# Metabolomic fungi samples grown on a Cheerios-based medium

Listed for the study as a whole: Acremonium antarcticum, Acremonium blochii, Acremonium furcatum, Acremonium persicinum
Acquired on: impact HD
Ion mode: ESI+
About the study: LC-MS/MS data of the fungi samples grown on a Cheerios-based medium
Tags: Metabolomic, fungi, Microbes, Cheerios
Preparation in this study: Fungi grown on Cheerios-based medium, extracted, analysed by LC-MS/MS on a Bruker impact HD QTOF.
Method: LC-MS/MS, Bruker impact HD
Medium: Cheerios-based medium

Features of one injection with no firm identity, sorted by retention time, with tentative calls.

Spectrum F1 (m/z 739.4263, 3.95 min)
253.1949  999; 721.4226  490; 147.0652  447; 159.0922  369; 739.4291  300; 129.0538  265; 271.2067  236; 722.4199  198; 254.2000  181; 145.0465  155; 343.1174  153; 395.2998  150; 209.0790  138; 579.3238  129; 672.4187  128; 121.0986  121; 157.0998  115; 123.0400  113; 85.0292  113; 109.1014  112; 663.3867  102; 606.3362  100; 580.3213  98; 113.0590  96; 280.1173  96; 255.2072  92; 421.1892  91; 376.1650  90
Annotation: Likely formula C39H62O13 ([M+H]+, ion C39H63O13+). Confidence 0.74.
Candidates for C39H62O13 [M+H]+, with the chance of each: Sansevierin a, CC1CCC2(OC1)OC1CC3C4C(O)C=C5CC(OC6OC(CO)C(O)C(O)C6OC6OC(C)C(O)C(O)C6O)CCC5(C)C4CCC3(C)C1C2C 5% | CC1OC(OC2C(OC3CCC4(C)C(=CCC5C4CCC4(C)C5CC5OC6(CCC(CO)CO6)C(C)C54)C3)OC(CO)C(O)C2O)C(O)C(O)C1O 4% | CC1OC(OC2C(OC3CCC4(C)C(=CCC5C4CCC4(C)C5CC5OC6(CCC(C)(CO)O6)C(C)C54)C3)OC(CO)C(O)C2O)C(O)C(O)C1O 3% | none of these 88%

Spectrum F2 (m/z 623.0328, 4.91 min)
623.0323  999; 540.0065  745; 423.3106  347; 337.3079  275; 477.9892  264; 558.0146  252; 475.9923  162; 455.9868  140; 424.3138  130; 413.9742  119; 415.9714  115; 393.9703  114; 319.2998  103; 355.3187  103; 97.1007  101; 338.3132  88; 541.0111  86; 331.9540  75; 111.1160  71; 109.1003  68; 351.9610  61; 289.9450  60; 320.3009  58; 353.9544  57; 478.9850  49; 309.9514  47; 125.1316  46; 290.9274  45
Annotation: Fragments with one fitting formula: 111.1160 C8H15+, 109.1003 C8H13+, 97.1007 C7H13+. No confident formula. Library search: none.

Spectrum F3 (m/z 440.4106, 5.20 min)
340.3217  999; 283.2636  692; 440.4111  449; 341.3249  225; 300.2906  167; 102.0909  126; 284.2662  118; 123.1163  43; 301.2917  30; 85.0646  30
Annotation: Ion formula probably C27H54NO3+. This scan alone may not settle the call.

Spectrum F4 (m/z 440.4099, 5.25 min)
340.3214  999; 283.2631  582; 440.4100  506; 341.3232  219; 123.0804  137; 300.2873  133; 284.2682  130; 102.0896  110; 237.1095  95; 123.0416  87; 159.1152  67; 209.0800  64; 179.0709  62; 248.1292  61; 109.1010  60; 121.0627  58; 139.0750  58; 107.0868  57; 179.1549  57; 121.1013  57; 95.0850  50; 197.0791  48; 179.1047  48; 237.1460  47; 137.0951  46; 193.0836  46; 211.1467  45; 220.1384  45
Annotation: Ion formula probably C27H54NO3+. This scan alone may not settle the call.

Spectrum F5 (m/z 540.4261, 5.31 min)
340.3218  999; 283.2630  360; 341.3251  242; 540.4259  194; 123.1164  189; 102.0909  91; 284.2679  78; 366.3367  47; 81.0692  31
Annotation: The ion is C31H58NO6+.

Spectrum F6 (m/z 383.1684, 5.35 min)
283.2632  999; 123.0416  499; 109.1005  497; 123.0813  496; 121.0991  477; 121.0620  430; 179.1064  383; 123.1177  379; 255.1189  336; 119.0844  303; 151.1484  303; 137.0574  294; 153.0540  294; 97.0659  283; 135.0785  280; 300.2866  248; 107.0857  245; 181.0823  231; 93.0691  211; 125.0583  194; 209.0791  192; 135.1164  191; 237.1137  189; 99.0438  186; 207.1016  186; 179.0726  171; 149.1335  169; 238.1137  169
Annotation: Fragments with one fitting formula: 153.0540 C8H9O3+, 109.1005 C8H13+, 107.0857 C8H11+. No confident formula. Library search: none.

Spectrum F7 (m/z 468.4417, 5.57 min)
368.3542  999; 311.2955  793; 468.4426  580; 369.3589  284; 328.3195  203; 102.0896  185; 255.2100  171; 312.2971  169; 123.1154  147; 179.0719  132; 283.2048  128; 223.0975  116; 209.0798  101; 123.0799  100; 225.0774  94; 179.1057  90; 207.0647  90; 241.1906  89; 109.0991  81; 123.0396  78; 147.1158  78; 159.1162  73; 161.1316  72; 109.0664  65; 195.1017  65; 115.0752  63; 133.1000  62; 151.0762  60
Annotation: Fragments with one fitting formula: 161.1316 C12H17+, 159.1162 C12H15+, 147.1158 C11H15+. No confident formula. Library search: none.

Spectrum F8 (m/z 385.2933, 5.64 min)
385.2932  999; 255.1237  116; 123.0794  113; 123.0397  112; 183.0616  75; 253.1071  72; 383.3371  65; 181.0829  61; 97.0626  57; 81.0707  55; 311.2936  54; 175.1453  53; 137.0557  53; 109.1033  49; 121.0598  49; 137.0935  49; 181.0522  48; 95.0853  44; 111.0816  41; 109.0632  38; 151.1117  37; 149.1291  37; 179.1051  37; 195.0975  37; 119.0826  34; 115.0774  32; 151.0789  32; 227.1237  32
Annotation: Fragments with one fitting formula: 151.1117 C10H15O+, 95.0853 C7H11+. No confident formula. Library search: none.

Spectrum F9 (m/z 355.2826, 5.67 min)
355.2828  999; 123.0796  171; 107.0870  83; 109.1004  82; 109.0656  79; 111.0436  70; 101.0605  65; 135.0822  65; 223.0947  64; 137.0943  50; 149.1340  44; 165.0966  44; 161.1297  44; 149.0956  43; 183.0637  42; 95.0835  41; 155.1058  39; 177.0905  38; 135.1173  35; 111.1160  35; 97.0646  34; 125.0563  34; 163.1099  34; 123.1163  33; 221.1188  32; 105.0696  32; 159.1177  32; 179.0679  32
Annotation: Ion formula probably C21H39O4+. This scan alone may not settle the call.

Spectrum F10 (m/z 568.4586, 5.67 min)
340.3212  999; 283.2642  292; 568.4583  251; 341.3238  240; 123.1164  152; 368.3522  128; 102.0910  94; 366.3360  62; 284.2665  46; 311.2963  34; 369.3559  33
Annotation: Ion formula probably C33H62NO6+. This scan alone may not settle the call.

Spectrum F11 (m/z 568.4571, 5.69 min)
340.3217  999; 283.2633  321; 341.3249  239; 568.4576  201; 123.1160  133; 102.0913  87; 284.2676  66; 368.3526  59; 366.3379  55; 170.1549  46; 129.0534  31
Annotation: Ion formula probably C33H62NO6+. This scan alone may not settle the call.

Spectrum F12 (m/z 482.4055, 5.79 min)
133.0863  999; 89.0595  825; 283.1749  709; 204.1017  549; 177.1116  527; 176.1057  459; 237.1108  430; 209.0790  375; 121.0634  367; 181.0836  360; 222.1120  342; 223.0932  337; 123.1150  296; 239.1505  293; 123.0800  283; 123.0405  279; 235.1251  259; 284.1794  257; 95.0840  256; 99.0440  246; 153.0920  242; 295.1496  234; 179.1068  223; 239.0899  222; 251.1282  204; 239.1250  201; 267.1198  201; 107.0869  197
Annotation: Ion formula probably C25H56NO7+. This spectrum alone may not be enough to confirm it.

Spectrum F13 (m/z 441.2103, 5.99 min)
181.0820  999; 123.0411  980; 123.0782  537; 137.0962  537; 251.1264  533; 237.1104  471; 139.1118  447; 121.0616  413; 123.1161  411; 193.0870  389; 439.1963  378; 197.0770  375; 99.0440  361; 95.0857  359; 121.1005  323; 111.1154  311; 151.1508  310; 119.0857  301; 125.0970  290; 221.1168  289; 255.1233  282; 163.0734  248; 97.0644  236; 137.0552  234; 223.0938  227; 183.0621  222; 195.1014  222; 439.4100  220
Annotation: Ion formula probably C20H34NaO9+. This scan alone may not settle the call. Confidence 0.75.

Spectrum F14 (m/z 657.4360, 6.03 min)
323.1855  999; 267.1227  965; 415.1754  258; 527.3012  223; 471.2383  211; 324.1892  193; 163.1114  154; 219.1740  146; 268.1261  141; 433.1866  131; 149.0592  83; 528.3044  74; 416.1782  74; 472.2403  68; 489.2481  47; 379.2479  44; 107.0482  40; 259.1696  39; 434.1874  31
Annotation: The ion is C39H61O8+.

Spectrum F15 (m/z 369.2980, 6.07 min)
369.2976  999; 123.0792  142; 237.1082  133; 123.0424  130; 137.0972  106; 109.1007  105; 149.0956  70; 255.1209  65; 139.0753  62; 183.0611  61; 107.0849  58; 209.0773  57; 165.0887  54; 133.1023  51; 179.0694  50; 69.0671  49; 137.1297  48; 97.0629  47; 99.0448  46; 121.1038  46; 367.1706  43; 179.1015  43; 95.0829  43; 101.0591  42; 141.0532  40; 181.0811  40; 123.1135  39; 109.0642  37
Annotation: Fragments with one fitting formula: 149.0956 C10H13O+, 139.0753 C8H11O2+, 109.1007 C8H13+. No confident formula. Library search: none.

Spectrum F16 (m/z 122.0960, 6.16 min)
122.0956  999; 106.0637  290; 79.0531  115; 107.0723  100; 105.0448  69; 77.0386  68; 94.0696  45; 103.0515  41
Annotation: Mass differences fit C2H7N to 77.0386. The ion is C8H12N+. This scan alone may not settle the call.

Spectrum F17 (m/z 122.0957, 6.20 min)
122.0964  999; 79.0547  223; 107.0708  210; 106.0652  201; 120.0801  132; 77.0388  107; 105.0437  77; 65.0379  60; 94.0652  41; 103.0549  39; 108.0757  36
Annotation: Mass differences fit C2H4 to 94.0652, C2H7N to 77.0388. Likely formula C8H11N ([M+H]+, ion C8H12N+). Confidence 0.88.
Candidates for C8H11N [M+H]+, with the chance of each: 2,4,6-Trimethylpyridine, Cc1cc(C)nc(C)c1 21% | 3,5-Xylidine, Cc1cc(C)cc(N)c1 4% | 2,3-Xylidine, Cc1cccc(N)c1C 3% | 2,4-Dimethylaniline, Cc1ccc(N)c(C)c1 3% | none of these 69%

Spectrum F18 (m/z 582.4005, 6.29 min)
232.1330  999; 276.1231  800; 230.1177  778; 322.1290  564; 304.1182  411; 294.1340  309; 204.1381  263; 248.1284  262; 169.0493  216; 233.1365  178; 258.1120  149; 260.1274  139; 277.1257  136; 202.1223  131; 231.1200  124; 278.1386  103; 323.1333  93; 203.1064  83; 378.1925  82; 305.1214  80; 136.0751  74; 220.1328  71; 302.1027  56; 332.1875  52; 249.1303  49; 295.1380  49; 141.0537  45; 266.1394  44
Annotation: Fragments with one fitting formula: 169.0493 C8H9O4+, 136.0751 C8H10NO+. No confident formula. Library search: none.

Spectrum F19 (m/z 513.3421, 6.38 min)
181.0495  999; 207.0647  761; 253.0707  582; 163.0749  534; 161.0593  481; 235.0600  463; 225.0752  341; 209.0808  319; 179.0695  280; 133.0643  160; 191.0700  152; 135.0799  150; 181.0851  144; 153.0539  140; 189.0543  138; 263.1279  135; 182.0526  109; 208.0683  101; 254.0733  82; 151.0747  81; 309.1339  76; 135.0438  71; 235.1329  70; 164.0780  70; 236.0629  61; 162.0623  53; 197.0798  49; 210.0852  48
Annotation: Likely formula C28H48O8 ([M+H]+, ion C28H49O8+). Confidence 0.86.
